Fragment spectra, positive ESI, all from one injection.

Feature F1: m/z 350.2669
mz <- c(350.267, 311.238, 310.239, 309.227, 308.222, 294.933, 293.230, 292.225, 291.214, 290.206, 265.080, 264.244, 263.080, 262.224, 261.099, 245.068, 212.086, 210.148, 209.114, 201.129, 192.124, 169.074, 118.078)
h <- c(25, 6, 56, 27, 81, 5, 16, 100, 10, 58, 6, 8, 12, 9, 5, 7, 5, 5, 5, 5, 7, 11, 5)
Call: Ion formula probably C21H36NO3+. A better scan would help confirm this. RT = 293 s

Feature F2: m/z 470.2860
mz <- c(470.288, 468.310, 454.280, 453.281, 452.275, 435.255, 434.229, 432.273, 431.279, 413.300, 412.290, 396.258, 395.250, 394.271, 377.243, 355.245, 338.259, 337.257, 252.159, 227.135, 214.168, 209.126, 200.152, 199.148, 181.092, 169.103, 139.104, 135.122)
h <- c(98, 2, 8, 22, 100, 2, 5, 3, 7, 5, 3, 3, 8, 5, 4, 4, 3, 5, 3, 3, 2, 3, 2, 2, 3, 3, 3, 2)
label <- c("precursor", NA, NA, NA, "C26H39NNaO4+", NA, NA, NA, NA, NA, NA, NA, NA, NA, NA, NA, NA, "C24H33O+", NA, NA, NA, NA, NA, NA, NA, NA, NA, NA)
Call: Ion formula probably C26H41NNaO5+. A better scan would help confirm this. Estimated probability 0.84. RT = 298 s

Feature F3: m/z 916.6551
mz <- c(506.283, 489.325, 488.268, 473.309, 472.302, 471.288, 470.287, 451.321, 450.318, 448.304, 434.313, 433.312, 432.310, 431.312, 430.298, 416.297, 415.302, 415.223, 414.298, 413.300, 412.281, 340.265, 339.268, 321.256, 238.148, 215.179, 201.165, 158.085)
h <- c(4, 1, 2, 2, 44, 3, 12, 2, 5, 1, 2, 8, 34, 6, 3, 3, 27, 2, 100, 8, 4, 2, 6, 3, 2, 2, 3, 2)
label <- c(NA, NA, NA, NA, NA, NA, NA, NA, NA, NA, NA, NA, NA, NA, NA, NA, NA, NA, "C21H40N3O5+", NA, NA, NA, NA, NA, NA, NA, NA, NA)
Call: Ion formula probably C52H90N3O10+. This ion alone may not settle the call. Estimated probability 0.88. RT = 304 s

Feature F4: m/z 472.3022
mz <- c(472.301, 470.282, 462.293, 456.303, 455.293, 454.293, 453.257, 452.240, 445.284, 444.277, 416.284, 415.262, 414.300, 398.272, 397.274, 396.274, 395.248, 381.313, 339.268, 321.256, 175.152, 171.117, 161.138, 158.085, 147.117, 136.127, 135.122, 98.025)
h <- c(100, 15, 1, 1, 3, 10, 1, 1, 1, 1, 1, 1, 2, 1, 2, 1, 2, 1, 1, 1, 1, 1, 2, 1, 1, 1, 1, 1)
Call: Ion formula probably C26H43NNaO5+. RT = 305 s

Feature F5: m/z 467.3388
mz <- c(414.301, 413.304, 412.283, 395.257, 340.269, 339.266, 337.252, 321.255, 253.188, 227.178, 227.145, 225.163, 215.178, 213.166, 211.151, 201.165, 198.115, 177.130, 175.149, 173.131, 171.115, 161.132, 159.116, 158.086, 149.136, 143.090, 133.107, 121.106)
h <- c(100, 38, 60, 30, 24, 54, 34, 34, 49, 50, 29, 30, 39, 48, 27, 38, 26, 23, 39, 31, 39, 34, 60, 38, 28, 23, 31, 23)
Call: Composition C27H47O6+; not identified further. A better scan would help confirm this. RT = 306 s

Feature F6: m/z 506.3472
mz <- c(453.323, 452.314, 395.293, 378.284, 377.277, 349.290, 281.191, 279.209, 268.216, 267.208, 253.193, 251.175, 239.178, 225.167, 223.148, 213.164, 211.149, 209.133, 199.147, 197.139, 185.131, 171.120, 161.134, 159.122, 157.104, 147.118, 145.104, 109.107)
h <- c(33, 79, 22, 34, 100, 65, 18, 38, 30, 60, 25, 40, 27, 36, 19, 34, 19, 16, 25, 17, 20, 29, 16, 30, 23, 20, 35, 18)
label <- c("C26H45O6+", NA, "C27H39O2+", NA, NA, "C26H37+", NA, NA, NA, NA, NA, NA, NA, "C17H21+", "C17H19+", "C16H21+", "C16H19+", "C16H17+", NA, NA, NA, NA, "C12H17+", NA, "C12H13+", "C11H15+", NA, NA)
Call: Ion formula probably C29H48NO6+. Estimated probability 0.76. RT = 310 s

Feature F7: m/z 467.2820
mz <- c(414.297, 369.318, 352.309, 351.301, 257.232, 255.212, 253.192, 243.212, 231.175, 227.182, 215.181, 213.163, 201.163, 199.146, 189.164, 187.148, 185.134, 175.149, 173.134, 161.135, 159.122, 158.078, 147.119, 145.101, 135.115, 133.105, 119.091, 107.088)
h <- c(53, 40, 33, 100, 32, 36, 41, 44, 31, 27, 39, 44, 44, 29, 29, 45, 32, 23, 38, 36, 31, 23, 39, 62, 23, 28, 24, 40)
label <- c(NA, "C26H41O+", NA, NA, "C16H33S+", "C19H27+", NA, "C18H27+", "C16H23O+", NA, "C16H23+", "C16H21+", "C15H21+", NA, "C14H21+", "C14H19+", "C14H17+", "C13H19+", "C13H17+", "C9H21S+", "C9H19S+", NA, "C11H15+", "C11H13+", NA, "C7H17S+", "C6H15S+", "C8H11+")
Call: Ion formula probably C26H43O5S+. A better scan would help confirm this. Estimated probability 0.74. RT = 313 s

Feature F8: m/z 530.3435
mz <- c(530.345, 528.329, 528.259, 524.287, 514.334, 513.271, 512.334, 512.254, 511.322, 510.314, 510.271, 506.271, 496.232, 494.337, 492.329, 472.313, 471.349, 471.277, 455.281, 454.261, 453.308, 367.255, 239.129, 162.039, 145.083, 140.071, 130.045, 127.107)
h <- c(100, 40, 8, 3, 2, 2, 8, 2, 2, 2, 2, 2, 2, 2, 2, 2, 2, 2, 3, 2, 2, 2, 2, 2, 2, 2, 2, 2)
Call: Ion formula probably C29H49NNaO6+. RT = 318 s

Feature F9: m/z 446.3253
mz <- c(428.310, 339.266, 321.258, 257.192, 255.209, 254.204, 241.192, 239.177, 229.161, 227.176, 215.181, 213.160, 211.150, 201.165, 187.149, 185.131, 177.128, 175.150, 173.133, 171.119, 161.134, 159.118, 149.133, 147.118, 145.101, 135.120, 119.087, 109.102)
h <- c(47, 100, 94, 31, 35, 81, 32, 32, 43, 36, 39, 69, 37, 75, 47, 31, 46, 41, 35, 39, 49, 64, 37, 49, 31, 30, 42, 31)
label <- c(NA, NA, "C24H33+", "C18H25O+", NA, NA, NA, NA, "C16H21O+", NA, "C16H23+", NA, "C16H19+", "C15H21+", "C14H19+", NA, "C12H17O+", "C13H19+", "C13H17+", "C13H15+", "C12H17+", "C12H15+", "C11H17+", "C11H15+", "C11H13+", NA, "C9H11+", "C8H13+")
Call: Composition C27H44NO4+; not identified further. Class: Steroids and steroid derivatives. Estimated probability 1.00. RT = 325 s

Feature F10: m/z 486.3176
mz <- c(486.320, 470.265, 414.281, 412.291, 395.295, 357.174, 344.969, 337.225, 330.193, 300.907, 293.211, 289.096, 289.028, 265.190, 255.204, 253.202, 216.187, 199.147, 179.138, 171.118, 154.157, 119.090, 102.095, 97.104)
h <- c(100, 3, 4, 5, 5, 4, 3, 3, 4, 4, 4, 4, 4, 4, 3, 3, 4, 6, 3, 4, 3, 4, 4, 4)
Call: Ion formula probably C22H49NO8P+. This ion alone may not settle the call. RT = 326 s

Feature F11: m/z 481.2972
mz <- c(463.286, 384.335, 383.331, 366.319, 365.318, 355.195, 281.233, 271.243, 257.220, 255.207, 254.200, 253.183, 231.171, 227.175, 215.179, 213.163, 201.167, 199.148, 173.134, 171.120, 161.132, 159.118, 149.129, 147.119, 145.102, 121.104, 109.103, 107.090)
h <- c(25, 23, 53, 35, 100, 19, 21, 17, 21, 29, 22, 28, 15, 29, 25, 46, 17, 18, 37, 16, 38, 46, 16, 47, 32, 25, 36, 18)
label <- c("C27H43O4S+", NA, "C27H43O+", NA, NA, "C19H31O4S+", "C18H33S+", "C20H31+", NA, NA, NA, "C15H25O3+", NA, NA, "C16H23+", "C16H21+", "C12H25S+", "C15H19+", "C13H17+", "C10H19S+", "C12H17+", "C12H15+", NA, NA, "C11H13+", NA, "C8H13+", NA)
Call: C27H45O5S+; most likely C27H48O7S as [M+H-2H2O]+. No structure assigned. Class: Steroids and steroid derivatives. Estimated probability 0.79. RT = 328 s

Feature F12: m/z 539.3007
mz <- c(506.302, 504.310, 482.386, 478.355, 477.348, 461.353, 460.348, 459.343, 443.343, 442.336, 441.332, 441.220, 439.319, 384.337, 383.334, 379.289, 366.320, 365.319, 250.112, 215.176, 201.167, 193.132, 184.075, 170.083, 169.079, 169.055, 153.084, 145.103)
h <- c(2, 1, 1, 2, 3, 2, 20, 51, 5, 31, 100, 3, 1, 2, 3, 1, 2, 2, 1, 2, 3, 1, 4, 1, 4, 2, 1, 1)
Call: C27H48NaO7S+; most likely C27H48O7S as [M+Na]+. No structure assigned. RT = 328 s

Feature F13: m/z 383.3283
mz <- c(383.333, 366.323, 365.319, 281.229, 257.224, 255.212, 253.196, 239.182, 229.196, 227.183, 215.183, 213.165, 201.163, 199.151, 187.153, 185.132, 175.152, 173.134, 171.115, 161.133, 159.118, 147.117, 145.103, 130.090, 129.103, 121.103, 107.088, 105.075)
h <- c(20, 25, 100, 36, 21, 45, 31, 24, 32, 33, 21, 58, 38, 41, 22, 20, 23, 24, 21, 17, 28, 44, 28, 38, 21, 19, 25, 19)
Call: Neutral losses: H2O to 365.319. Ranked ion formulas (unconfirmed): C27H43O+ 0.81; C22H43N2O3+ 0.12. Assuming C27H43O+: fragments: 365.319 C27H41+, 281.229 C21H29+, 255.212 C19H27+, 253.196 C19H25+, 239.182 C18H23+, 229.196 C17H25+, 227.183 C17H23+, 213.165 C16H21+, 201.163 C15H21+, 199.151 C15H19+, 185.132 C14H17+, 173.134 C13H17+, 161.133 C12H17+, 159.118 C12H15+, 147.117 C11H15+, 145.103 C11H13+, 121.103 C9H13+. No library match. RT = 328 s

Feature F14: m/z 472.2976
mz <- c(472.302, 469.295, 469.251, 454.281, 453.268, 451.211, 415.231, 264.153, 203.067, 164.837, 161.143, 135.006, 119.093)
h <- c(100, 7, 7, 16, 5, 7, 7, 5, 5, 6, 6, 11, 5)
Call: Ion formula probably C26H43NNaO5+. A better scan would help confirm this. RT = 340 s

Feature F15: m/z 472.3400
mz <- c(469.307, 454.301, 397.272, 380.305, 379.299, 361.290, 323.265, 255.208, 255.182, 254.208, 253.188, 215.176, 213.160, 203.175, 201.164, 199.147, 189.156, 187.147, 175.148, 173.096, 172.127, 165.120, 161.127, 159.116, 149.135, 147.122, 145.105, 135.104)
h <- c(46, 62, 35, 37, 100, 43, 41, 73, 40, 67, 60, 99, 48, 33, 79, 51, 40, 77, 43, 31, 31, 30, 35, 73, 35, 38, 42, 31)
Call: Ion formula probably C29H46NO4+. RT = 343 s

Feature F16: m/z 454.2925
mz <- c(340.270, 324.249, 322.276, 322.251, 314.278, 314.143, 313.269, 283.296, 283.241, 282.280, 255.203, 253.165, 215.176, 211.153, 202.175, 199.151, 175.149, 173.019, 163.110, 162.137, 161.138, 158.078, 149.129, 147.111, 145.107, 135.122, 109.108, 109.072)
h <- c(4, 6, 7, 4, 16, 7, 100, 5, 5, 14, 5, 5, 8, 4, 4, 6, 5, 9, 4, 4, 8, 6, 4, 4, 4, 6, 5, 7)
label <- c(NA, NA, "C20H36NO2+", NA, NA, NA, NA, NA, NA, "C18H36NO+", NA, NA, NA, NA, NA, NA, "C13H19+", NA, NA, NA, NA, NA, NA, NA, NA, NA, NA, NA)
Call: Tentatively the lipid LPE 16:0 (C21H44NO7P, [M+H]+). Estimated probability 0.61. RT = 351 s

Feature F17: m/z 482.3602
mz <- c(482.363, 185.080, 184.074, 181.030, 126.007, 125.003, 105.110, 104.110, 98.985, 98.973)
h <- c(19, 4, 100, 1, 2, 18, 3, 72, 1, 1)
label <- c("precursor", NA, "C5H15NO4P+", NA, NA, NA, NA, NA, NA, NA)
Call: Probably LPC O-16:0, C24H52NO6P, as [M+H]+. Estimated probability 0.89. RT = 361 s

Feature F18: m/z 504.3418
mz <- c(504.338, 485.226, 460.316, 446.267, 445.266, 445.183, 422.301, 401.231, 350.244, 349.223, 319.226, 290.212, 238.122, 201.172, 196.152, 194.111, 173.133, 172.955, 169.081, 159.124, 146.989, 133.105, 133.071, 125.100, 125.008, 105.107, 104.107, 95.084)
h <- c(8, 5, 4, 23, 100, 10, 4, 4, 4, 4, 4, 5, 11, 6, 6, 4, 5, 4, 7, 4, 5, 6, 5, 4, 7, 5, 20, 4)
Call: Composition C24H52NNaO6P+; not identified further. A better scan would help confirm this. RT = 361 s

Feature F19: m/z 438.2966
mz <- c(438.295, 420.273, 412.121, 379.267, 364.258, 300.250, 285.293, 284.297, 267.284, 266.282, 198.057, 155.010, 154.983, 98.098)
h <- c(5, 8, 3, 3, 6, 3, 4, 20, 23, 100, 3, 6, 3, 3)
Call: Composition C21H45NO6P+; not identified further. A better scan would help confirm this. RT = 363 s

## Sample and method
Source given for the study: animalia
MS platform: maXis
Preparation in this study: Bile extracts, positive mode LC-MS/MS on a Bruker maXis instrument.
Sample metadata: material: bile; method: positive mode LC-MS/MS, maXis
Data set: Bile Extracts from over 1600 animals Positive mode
Tags: Bile Acids, Animals, Bile Salts
